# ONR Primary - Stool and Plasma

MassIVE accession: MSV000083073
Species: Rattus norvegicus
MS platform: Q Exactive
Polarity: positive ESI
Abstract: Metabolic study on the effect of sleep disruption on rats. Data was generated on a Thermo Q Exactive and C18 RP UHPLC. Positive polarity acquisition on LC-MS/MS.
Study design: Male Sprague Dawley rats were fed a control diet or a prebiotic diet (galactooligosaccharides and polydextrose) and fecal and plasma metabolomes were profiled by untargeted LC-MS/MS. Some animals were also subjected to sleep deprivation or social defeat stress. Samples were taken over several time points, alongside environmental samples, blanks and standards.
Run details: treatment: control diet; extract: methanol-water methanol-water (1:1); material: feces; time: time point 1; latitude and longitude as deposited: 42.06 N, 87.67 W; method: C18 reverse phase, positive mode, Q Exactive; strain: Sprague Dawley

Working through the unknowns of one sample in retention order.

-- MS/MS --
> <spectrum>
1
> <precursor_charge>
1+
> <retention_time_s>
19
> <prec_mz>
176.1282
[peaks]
    55.0550:16 C4H7+
    58.0659:19 C3H8N+
    70.0658:36 C4H8N+
    76.0763:17 C3H10NO+
    101.0601:45 C5H9O2+
    112.1123:26 C7H14N+
    116.0708:19 C5H10NO2+
    131.0190:52
    140.1069:65 C8H14NO+
    149.0122:33
    149.0296:22
    154.0348:17
    158.1175:21 C8H16NO2+
    176.1281:100 C8H18NO3+ (precursor)
Annotation: Tentatively 5-(2-hydroxypropylamino)pentanoic acid, CC(O)CNCCCCC(=O)O (C8H17NO3, [M+H]+).
Chance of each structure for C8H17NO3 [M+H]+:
5-(2-hydroxypropylamino)pentanoic acid, CC(O)CNCCCCC(=O)O, p=0.60
5-(3-hydroxypropylamino)pentanoic acid, O=C(O)CCCCNCCCO, p=0.09
something else, p=0.31

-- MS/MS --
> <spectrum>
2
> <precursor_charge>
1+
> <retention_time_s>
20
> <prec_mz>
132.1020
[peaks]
    55.0550:16 C4H7+
    61.0114:55
    70.0658:36 C4H8N+
    72.0450:36 C3H6NO+
    85.0289:22
    85.0482:15
    85.0846:18
    86.0606:16 C4H8NO+
    86.0969:82 C5H12N+
    87.0268:100
    100.0247:15
    101.0601:33 C5H9O2+
    114.0916:32 C6H12NO+
    132.1019:79 C6H14NO2+ (precursor)
Annotation: C6H14NO2+; most likely C6H13NO2 as [M+H]+. No structure assigned.

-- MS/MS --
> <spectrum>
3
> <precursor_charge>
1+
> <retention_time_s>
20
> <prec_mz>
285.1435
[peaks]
    55.0550:21 C4H7+
    70.0658:27 C4H8N+
    83.0496:11 C5H7O+
    84.0814:23 C5H10N+
    86.0969:42 C5H12N+
    101.0601:37 C5H9O2+
    110.0715:13
    116.0709:11 C5H10NO2+
    167.0813:10 C8H11N2O2+
    170.0923:10
    185.0922:24 C8H13N2O3+
    190.9889:11
    195.1125:10 C10H15N2O2+
    285.1441:100 C13H21N2O5+ (precursor)
Annotation: Ion formula probably C13H21N2O5+.

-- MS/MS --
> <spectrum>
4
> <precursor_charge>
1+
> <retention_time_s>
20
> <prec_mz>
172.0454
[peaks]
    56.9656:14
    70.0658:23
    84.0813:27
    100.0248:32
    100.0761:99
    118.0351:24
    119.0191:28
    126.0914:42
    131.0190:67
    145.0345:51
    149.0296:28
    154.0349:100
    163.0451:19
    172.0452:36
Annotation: Mass differences fit H2O to 154.0349, HCN to 145.0345.

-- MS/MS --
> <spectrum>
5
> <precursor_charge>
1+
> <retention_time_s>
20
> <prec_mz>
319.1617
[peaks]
    60.0564:8
    70.0658:41 C4H8N+
    84.0814:20 C5H10N+
    110.0716:6 C5H8N3+
    116.0708:28 C5H10NO2+
    130.0865:7 C6H12NO2+
    144.0658:8 C6H10NO3+
    158.0923:26 C6H12N3O2+
    175.1190:18 C6H15N4O2+
    204.0979:24 C7H14N3O4+
    274.1399:8 C11H20N3O5+
    300.1440:12 C12H20N4O5+•
    301.1501:24 C12H21N4O5+
    319.1609:100 C12H23N4O6+ (precursor)
Annotation: C12H23N4O6+; most likely C12H22N4O6 as [M+H]+. No structure assigned.

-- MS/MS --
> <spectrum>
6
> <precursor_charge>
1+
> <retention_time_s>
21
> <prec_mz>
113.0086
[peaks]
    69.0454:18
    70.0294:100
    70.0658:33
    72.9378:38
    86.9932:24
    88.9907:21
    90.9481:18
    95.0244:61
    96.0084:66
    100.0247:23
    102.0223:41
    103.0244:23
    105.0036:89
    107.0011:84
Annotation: Not annotated.

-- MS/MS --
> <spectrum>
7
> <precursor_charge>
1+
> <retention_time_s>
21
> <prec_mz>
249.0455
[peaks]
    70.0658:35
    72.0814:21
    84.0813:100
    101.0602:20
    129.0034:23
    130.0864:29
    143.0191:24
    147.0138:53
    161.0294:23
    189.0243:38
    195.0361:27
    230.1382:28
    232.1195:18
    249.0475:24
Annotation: Mass differences fit C2H4O2 to 189.0243. Ranked ion formulas (unconfirmed): C9H14ClN2O2S+ (77% of fragment height); C8H14N2O3PS+ (77% of fragment height).

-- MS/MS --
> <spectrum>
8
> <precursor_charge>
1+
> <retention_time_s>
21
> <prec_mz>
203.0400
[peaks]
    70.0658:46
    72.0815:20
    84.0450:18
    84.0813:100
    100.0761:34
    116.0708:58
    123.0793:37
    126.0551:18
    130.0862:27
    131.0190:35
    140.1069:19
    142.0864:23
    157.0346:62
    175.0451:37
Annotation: Mass differences fit CO to 175.0451, CH2O2 to 157.0346.

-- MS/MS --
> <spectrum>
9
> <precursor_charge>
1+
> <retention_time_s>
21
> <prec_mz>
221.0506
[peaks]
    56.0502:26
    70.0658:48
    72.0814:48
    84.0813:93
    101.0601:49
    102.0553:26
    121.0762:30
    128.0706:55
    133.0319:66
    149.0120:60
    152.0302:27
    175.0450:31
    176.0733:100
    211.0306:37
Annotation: Mass differences fit CH2O2 to 175.0450. Low-mass fragments fit 121.0762 C7H9N2+.

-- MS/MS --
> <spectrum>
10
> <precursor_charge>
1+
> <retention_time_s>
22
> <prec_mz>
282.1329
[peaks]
    55.0550:11 C4H7+
    70.0658:12 C4H8N+
    83.0498:7 C5H7O+
    84.0814:17 C5H10N+
    101.0601:21 C5H9O2+
    110.0717:3
    122.0601:13 C7H8NO+
    122.0710:3
    130.0864:6 C6H12NO2+
    136.0758:4 C8H10NO+
    150.0774:3
    182.0811:20 C9H12NO3+
    222.1123:12 C12H16NO3+
    282.1331:100 C14H20NO5+ (precursor)
Annotation: Ion formula probably C14H20NO5+. This scan alone may not settle the call.

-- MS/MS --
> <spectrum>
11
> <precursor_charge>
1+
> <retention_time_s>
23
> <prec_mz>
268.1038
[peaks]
    55.0550:3
    70.0658:7 C4H8N+
    84.0814:11 C5H10N+
    101.0601:5 C5H9O2+
    110.0716:7 C5H8N3+
    122.0714:10 C6H8N3+
    130.0864:3
    136.0618:100 C5H6N5+
    137.0460:3
    150.0548:3
    152.0568:22 C5H6N5O+
    167.0811:3
    168.0652:3
    197.0557:17 C8H9N2O4+
Annotation: Tentatively Adenosine, Nc1ncnc2c1ncn2C1OC(CO)C(O)C1O (C10H13N5O4, [M+H]+).
Chance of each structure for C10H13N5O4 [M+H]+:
Adenosine, Nc1ncnc2c1ncn2C1OC(CO)C(O)C1O, p=0.69
something else, p=0.31

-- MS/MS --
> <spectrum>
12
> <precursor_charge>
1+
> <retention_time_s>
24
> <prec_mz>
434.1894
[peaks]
    70.0658:10 C4H8N+
    72.0814:19 C4H10N+
    84.0813:8 C5H10N+
    127.0867:15 C6H11N2O+
    169.0971:36 C8H13N2O2+
    183.1129:5 C9H15N2O2+
    201.0692:23
    257.1971:5 C12H25N4O2+
    272.1423:5 C12H22N3O2S+
    306.1300:6 C12H24N3O2S2+
    323.1569:12 C12H27N4O2S2+
    392.1784:5 C15H30N5O3S2+
    416.1784:8 C17H30N5O3S2+
    434.1888:100 C17H32N5O4S2+ (precursor)
Annotation: C17H32N5O4S2+; most likely C17H31N5O4S2 as [M+H]+. No structure assigned. Likely class: Carboxylic acids and derivatives.

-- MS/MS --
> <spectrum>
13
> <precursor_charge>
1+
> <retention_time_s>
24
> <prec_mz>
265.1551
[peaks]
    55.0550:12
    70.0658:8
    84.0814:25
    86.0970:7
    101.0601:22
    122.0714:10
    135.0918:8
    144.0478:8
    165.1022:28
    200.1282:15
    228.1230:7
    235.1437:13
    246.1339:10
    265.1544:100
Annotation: Low-mass fragments fit 165.1022 C9H13N2O+, 135.0918 C8H11N2+, 101.0601 C5H9O2+, 86.0970 C5H12N+, 84.0814 C5H10N+, 70.0658 C4H8N+. Often a marker: 86.0970 (leucine or isoleucine immonium), 84.0814 (lysine or pipecolate immonium), 70.0658 (proline immonium); isomers are possible. Ranked ion formulas (unconfirmed): C14H21N2O3+ (64% of fragment height).

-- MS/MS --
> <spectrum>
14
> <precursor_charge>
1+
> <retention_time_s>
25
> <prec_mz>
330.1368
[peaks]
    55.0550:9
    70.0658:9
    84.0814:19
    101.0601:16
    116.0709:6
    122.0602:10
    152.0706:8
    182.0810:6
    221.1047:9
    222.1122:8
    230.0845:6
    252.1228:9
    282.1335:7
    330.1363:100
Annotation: Mass differences fit CH4S to 282.1335. Ranked ion formulas (unconfirmed): C15H24NO5S+ (95% of fragment height). The first would be C15H23NO5S as [M+H]+. Assuming C15H24NO5S+: fragments: 282.1335 C14H20NO5+, 252.1228 C13H18NO4+, 230.0845 C10H16NO3S+, 222.1122 C12H16NO3+, 182.0810 C9H12NO3+, 152.0706 C8H10NO2+, 122.0602 C7H8NO+, 116.0709 C5H10NO2+, 101.0601 C5H9O2+, 84.0814 C5H10N+, 70.0658 C4H8N+, 55.0550 C4H7+.

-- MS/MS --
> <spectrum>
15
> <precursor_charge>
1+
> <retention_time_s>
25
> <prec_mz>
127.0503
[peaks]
    55.0186:2 C3H3O+
    55.0550:2 C4H7+
    71.0498:3 C4H7O+
    82.0657:9
    84.0449:11 C4H6NO+
    84.0813:2
    86.9932:3
    100.0247:11
    105.0036:10
    109.0399:7 C5H5N2O+
    110.0240:28 C5H4NO2+
    118.0351:6
    123.0139:3
    127.0503:100 C5H7N2O2+ (precursor)
Annotation: [M+H]+ of C5H6N2O2, probably Thymine, Cc1cnc(O)nc1O. Likely class: Diazines.
Chance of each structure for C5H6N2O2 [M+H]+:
Thymine, Cc1cnc(O)nc1O, p=0.86
something else, p=0.14

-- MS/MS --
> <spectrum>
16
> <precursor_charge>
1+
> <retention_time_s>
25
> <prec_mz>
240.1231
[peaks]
    55.0550:16 C4H7+
    84.0814:53 C5H10N+
    101.0601:32 C5H9O2+
    112.0760:17 C6H10NO+
    122.0599:15 C7H8NO+
    126.0915:24 C7H12NO+
    130.0863:16 C6H12NO2+
    140.0706:37 C7H10NO2+
    148.1121:24 C10H14N+
    167.0703:33 C9H11O3+
    175.1229:34
    211.1441:20
    222.1119:19 C12H16NO3+
    240.1220:100 C12H18NO4+ (precursor)
Annotation: C12H18NO4+; most likely C12H17NO4 as [M+H]+. No structure assigned.

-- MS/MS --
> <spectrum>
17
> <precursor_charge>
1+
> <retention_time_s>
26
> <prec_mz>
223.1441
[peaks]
    55.0551:39 C4H7+
    59.0499:7 C3H7O+
    70.0658:8 C4H8N+
    83.0497:21 C5H7O+
    84.0814:19 C5H10N+
    86.0970:7 C5H12N+
    101.0601:89 C5H9O2+
    105.0374:5
    123.0919:83 C7H11N2+
    124.0759:22 C7H10NO+
    138.0915:7 C8H12NO+
    178.0725:11
    205.0968:12
    223.1439:100 C12H19N2O2+ (precursor)
Annotation: Ion formula probably C12H19N2O2+. This scan alone may not settle the call.

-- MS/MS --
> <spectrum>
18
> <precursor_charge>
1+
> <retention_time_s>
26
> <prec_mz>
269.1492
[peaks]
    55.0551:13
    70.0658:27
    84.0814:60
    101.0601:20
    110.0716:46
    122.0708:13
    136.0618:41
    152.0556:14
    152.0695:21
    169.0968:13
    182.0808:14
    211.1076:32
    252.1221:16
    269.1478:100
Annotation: Low-mass fragments fit 136.0618 C5H6N5+, 110.0716 C5H8N3+, 101.0601 C5H9O2+, 84.0814 C5H10N+, 70.0658 C4H8N+. Often a marker: 136.0618 (protonated adenine), 110.0716 (histidine immonium), 84.0814 (lysine or pipecolate immonium); isomers are possible.

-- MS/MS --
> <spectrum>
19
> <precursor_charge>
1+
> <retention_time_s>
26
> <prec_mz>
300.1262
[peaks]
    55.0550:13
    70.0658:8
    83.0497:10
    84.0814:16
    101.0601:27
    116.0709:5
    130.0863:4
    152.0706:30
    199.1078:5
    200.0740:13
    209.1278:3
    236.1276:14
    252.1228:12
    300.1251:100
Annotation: Mass differences fit CH4S to 252.1228. Ranked ion formulas (unconfirmed): C14H22NO4S+ (83% of fragment height). The first would be C14H21NO4S as [M+H]+. Assuming C14H22NO4S+: main product ions: 252.1228 C13H18NO4+, 236.1276 C13H18NO3+, 200.0740 C9H14NO2S+, 152.0706 C8H10NO2+, 130.0863 C6H12NO2+, 116.0709 C5H10NO2+, 101.0601 C5H9O2+, 84.0814 C5H10N+, 83.0497 C5H7O+, 70.0658 C4H8N+, 55.0550 C4H7+.

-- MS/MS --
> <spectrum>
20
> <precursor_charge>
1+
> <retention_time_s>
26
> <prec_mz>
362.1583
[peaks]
    70.0658:9 C4H8N+
    84.0814:23 C5H10N+
    86.0970:6 C5H12N+
    101.0601:7 C5H9O2+
    129.1025:5
    130.0864:6 C6H12NO2+
    136.0619:17
    201.0782:5 C12H11NO2+•
    202.0853:5
    262.1072:10 C14H16NO4+
    300.1214:5
    301.1308:30 C17H19NO4+•
    302.1354:5
    362.1600:100 C19H24NO6+ (precursor)
Annotation: Ion formula probably C19H24NO6+. This scan alone may not settle the call.

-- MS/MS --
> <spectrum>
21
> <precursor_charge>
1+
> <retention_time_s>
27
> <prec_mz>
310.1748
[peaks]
    70.0658:100 C4H8N+
    72.0814:11 C4H10N+
    84.0813:67 C5H10N+
    98.0606:21 C5H8NO+
    101.0601:10 C5H9O2+
    116.0709:28 C5H10NO2+
    122.0714:28 C6H8N3+
    126.0551:27 C6H8NO2+
    130.0863:22 C6H12NO2+
    136.0756:16 C8H10NO+
    166.0610:15 C7H8N3O2+
    195.1126:16 C10H15N2O2+
    213.1233:89 C10H17N2O3+
    310.1762:50 C15H24N3O4+ (precursor)
Annotation: Likely Pro-Pro-Pro, O=C(O)C1CCCN1C(=O)C1CCCN1C(=O)C1CCCN1 or a close isomer (C15H23N3O4, [M+H]+). Likely class: Polypeptides.
Chance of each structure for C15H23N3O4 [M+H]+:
Pro-Pro-Pro, O=C(O)C1CCCN1C(=O)C1CCCN1C(=O)C1CCCN1, p=0.74
something else, p=0.26

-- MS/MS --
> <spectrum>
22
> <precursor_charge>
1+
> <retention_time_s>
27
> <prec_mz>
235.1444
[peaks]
    55.0550:15 C4H7+
    70.0658:16 C4H8N+
    72.0814:7 C4H10N+
    83.0497:9 C5H7O+
    84.0814:33 C5H10N+
    86.0968:4 C5H12N+
    98.0605:23 C5H8NO+
    101.0601:30 C5H9O2+
    110.0714:4
    130.0865:6 C6H12NO2+
    135.0917:40 C8H11N2+
    136.0756:11 C8H10NO+
    176.0710:9 C10H10NO2+
    235.1438:100 C13H19N2O2+ (precursor)
Annotation: Ion formula probably C13H19N2O2+. This spectrum alone may not be enough to confirm it.

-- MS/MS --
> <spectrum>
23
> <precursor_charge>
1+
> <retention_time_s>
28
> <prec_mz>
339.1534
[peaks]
    55.0550:8 C4H7+
    70.0658:38 C4H8N+
    72.0815:12 C4H10N+
    82.0657:8 C5H8N+
    84.0813:93 C5H10N+
    86.0969:16 C5H12N+
    101.0603:14 C5H9O2+
    110.0718:15
    116.0710:12 C5H10NO2+
    122.0714:14
    123.0555:18 C6H7N2O+
    130.0864:25 C6H12NO2+
    293.1859:9
    339.1561:100 C16H23N2O6+ (precursor)
Annotation: Ion formula probably C16H23N2O6+. This scan alone may not settle the call.

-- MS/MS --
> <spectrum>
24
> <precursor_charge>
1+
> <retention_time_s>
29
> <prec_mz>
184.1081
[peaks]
    70.0658:4
    83.0608:6 C4H7N2+
    84.0813:11 C5H10N+
    86.0968:4 C5H12N+
    98.0717:8 C4H8N3+
    137.0706:4
    138.0551:5 C7H8NO2+
    139.0866:4 C7H11N2O+
    148.0391:8
    148.0867:4 C8H10N3+
    166.0499:35
    166.0975:100 C8H12N3O+
    167.1013:3
    184.1082:85 C8H14N3O2+ (precursor)
Annotation: C8H14N3O2+; most likely C8H13N3O2 as [M+H]+. No structure assigned.

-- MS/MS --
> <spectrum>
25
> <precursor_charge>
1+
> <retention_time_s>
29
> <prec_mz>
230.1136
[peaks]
    70.0658:45 C4H8N+
    72.0814:14 C4H10N+
    81.0341:9 C5H5O+
    84.0814:43 C5H10N+
    86.0969:17 C5H12N+
    100.0761:93 C5H10NO+
    114.0665:14 C4H8N3O+
    114.0916:12 C6H12NO+
    115.0867:9 C5H11N2O+
    116.0707:10 C5H10NO2+
    128.1069:11 C7H14NO+
    159.0756:7
    184.1100:18
    230.1149:100 C9H16N3O4+ (precursor)
Annotation: C9H16N3O4+; most likely C9H15N3O4 as [M+H]+. No structure assigned.

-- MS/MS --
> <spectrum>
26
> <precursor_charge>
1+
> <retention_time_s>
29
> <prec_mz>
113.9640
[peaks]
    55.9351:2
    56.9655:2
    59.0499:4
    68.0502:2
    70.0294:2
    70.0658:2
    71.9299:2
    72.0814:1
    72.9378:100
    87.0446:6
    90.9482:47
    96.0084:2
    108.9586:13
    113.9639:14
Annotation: Likely iron adduct ion: FeC2H4NO+.

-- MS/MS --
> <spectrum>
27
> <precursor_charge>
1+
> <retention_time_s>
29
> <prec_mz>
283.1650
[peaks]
    55.0550:12 C4H7+
    70.0658:40 C4H8N+
    74.0607:15 C3H8NO+
    84.0814:50 C5H10N+
    101.0601:17 C5H9O2+
    112.0870:10
    130.0865:9 C6H12NO2+
    136.0618:62
    152.0705:10 C8H10NO2+
    165.1023:9 C9H13N2O+
    182.0812:11 C9H12NO3+
    183.1124:10 C9H15N2O2+
    265.1264:12
    283.1656:100 C14H23N2O4+ (precursor)
Annotation: Ion formula probably C14H23N2O4+. This ion alone may not settle the call.

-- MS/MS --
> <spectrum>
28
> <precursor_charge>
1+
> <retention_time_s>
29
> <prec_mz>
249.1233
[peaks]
    55.0550:49 C4H7+
    59.0611:31 C2H7N2+
    70.0658:26 C4H8N+
    72.0816:19 C4H10N+
    83.0497:24 C5H7O+
    84.0813:99 C5H10N+
    101.0601:75 C5H9O2+
    122.0716:30
    130.0863:23 C6H12NO2+
    150.0910:21 C9H12NO+
    151.0862:53 C8H11N2O+
    152.0705:100 C8H10NO2+
    175.0868:23 C10H11N2O+
    232.1544:35
Annotation: Ion formula probably C13H17N2O3+. This ion alone may not settle the call.

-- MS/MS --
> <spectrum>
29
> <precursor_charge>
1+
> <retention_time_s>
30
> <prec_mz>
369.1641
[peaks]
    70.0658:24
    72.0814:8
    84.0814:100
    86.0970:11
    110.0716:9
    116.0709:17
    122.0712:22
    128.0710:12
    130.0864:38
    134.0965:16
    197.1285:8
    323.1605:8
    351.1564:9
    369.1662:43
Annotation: Ranked ion formulas (unconfirmed): C17H25N2O7+ (86% of fragment height). The first would be C17H24N2O7 as [M+H]+. Assuming C17H25N2O7+: fragment formulas: 351.1564 C17H23N2O6+, 323.1605 C16H23N2O5+, 197.1285 C10H17N2O2+, 134.0965 C9H12N+, 130.0864 C6H12NO2+, 128.0710 C6H10NO2+, 116.0709 C5H10NO2+, 86.0970 C5H12N+, 84.0814 C5H10N+, 72.0814 C4H10N+, 70.0658 C4H8N+.
